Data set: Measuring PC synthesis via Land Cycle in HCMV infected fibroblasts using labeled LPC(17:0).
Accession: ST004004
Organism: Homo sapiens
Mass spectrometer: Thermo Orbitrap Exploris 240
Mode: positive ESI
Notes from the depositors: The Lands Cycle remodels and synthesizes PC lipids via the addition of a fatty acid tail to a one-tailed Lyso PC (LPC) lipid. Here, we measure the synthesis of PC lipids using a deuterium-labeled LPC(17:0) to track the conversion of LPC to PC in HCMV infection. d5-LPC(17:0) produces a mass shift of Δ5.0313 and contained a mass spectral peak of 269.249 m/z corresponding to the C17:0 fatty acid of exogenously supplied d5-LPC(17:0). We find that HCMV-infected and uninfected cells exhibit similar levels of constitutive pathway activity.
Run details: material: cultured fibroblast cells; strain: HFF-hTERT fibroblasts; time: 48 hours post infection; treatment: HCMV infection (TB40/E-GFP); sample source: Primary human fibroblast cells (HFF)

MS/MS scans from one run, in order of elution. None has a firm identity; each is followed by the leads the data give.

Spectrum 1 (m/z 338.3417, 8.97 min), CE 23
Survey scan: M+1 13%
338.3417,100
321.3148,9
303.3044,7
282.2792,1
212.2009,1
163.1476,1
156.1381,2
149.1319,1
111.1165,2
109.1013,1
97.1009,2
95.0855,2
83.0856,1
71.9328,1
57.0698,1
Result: Tentatively the lipid FA 22:1 amide (C22H43NO, [M+H]+). Estimated probability 0.67.
Peak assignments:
  57.0698 = C4H9+
  83.0856 = C6H11+
  95.0855 = C7H11+
  97.1009 = C7H13+
  109.1013 = C8H13+
  111.1165 = C8H15+
  149.1319 = C11H17+
  156.1381 = C9H18NO+
  163.1476 = C12H19+
  212.2009 = C13H26NO+
  282.2792 = C18H36NO+
  303.3044 = C22H39+
  321.3148 = C22H41O+
  338.3417 = precursor

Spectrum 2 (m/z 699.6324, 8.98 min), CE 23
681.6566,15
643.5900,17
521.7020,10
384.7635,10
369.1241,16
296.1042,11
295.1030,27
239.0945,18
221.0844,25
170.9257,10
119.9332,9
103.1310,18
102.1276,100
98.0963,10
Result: Ion formula probably C42H84NO6+. The selected precursor is its M+1 isotope peak. The spectrum may be mixed.

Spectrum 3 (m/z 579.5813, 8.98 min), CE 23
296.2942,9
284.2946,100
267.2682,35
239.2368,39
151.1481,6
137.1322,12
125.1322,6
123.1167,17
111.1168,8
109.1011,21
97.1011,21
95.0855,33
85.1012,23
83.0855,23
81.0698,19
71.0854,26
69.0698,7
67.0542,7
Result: Ion formula probably C37H75N2O2+. Estimated probability 0.59. The spectrum may be mixed.
Peak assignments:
  67.0542 = C5H7+
  69.0698 = C5H9+
  71.0854 = C5H11+
  81.0698 = C6H9+
  83.0855 = C6H11+
  85.1012 = C6H13+
  95.0855 = C7H11+
  97.1011 = C7H13+
  109.1011 = C8H13+
  111.1168 = C8H15+
  123.1167 = C9H15+
  125.1322 = C9H17+
  137.1322 = C10H17+
  151.1481 = C11H19+
  239.2368 = C16H31O+
  267.2682 = C18H35O+
  284.2946 = C18H38NO+
  296.2942 = C19H38NO+
Structure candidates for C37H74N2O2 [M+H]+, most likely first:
  N-[(octadecanoylamino)methyl]octadecanamide, CCCCCCCCCCCCCCCCCC(=O)NCNC(=O)CCCCCCCCCCCCCCCCC: 0.39
  CC(C)CCCCCCCCCCCCCCC(=O)NCNC(=O)CCCCCCCCCCCCCCC(C)C: 0.07
  none of these: 0.54

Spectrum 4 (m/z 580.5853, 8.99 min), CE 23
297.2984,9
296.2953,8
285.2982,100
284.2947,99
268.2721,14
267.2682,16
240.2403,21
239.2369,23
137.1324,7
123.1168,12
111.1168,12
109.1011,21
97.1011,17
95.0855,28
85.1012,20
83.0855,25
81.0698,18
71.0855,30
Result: No annotation. The spectrum may be mixed.

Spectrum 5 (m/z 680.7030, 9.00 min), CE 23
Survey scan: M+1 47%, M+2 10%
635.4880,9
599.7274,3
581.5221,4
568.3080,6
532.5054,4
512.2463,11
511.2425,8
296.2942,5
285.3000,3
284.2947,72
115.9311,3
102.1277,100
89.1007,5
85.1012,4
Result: Formula candidates: C43H90N3O2+ 0.24.

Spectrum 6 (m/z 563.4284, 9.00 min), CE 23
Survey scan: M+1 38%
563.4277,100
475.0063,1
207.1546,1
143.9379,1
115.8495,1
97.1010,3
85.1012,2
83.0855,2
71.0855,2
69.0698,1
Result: Ion formula probably C32H60NaO6+.
Peak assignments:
  69.0698 = C5H9+
  71.0855 = C5H11+
  83.0855 = C6H11+
  85.1012 = C6H13+
  97.1010 = C7H13+
  563.4277 = precursor

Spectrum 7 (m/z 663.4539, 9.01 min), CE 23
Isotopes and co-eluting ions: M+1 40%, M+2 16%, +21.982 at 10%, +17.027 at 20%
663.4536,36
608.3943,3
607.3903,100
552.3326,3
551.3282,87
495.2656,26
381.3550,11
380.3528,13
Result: Likely Tris(2,4-di-tert-butylphenyl)phosphate, CC(C)(C)c1ccc(OP(=O)(Oc2ccc(C(C)(C)C)cc2C(C)(C)C)Oc2ccc(C(C)(C)C)cc2C(C)(C)C)c(C(C)(C)C)c1 (C42H63O4P, [M+H]+). Class: Organic phosphoric acids and derivatives. Estimated probability 0.78.
Peak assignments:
  495.2656 = C30H40O4P+
  551.3282 = C34H48O4P+
  607.3903 = C38H56O4P+
  663.4536 = precursor
Structure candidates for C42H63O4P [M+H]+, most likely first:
  Tris(2,4-di-tert-butylphenyl)phosphate, CC(C)(C)c1ccc(OP(=O)(Oc2ccc(C(C)(C)C)cc2C(C)(C)C)Oc2ccc(C(C)(C)C)cc2C(C)(C)C)c(C(C)(C)C)c1: 0.78
  none of these: 0.22

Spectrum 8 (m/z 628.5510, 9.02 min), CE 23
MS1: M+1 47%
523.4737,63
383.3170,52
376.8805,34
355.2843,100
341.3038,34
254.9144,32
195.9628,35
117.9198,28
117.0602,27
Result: Composition C37H74NO6+; not identified further.

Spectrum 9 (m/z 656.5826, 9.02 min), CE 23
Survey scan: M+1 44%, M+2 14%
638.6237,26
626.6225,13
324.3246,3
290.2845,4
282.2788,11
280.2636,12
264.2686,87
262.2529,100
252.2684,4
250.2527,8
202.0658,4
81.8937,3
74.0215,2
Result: Composition C39H78NO6+; not identified further. Class: Glycerolipids. A better scan would help confirm this. Estimated probability 0.98.
Peak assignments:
  250.2527 = C17H32N+
  252.2684 = C17H34N+
  262.2529 = C18H32N+
  264.2686 = C18H34N+
  280.2636 = C18H34NO+
  282.2788 = C18H36NO+
  290.2845 = C20H36N+

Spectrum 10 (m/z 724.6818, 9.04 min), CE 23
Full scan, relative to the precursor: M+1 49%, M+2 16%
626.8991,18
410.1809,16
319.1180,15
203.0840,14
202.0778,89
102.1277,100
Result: Ion formula probably C45H90NO5+.

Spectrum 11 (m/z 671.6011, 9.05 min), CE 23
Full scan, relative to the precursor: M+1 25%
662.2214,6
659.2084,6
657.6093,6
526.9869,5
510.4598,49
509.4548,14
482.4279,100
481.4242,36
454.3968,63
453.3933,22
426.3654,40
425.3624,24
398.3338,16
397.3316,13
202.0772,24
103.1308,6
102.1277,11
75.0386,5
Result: Composition C40H80NO6+; not identified further. The selected precursor is its M+1 isotope peak.

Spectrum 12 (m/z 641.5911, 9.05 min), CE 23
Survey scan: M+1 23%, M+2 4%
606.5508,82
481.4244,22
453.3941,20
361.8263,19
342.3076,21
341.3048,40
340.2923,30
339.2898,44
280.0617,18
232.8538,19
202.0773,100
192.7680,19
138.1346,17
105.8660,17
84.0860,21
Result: Composition C39H78NO5+; not identified further. The selected precursor is its M+1 isotope peak.

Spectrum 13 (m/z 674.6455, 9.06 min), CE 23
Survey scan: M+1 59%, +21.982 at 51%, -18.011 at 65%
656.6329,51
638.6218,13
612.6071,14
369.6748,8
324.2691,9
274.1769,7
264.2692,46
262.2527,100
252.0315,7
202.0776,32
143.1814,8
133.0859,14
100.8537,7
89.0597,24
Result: Tentatively the lipid Cer 44:3;O2 (C44H83NO3, [M+H]+). Estimated probability 0.59.
Peak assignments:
  262.2527 = C18H32N+
  264.2692 = C18H34N+
  324.2691 = C23H34N+
  612.6071 = C42H78NO+
  638.6218 = C44H80NO+
  656.6329 = C44H82NO2+

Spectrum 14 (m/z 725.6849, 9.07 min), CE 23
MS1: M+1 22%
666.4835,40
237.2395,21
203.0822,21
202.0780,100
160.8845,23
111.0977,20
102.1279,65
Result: Ion formula probably C45H90NO5+. The selected precursor is its M+1 isotope peak.

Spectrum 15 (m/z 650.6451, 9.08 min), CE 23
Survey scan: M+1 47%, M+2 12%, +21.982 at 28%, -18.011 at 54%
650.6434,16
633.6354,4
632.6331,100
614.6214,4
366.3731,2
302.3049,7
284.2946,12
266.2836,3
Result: Tentatively the lipid Cer 42:1;O2 (C42H83NO3, [M+H]+). Estimated probability 0.66.
Peak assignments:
  284.2946 = C18H38NO+
  302.3049 = C18H40NO2+
  614.6214 = C42H80NO+
  632.6331 = C42H82NO2+
  650.6434 = precursor
